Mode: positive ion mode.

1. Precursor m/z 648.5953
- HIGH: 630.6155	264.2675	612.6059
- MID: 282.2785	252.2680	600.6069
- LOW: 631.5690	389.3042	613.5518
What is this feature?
Ion formula probably C41H78NO4+. A better scan would help confirm this. Some main peaks are unassigned, so the spectrum may be mixed. tR 504 s.

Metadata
Species: Mus musculus
Genotype: RAGE knockout
Material: macrophages
Method: QTOF positive mode
Treatment: adipocyte conditioned medium, palmitate + oleate
Data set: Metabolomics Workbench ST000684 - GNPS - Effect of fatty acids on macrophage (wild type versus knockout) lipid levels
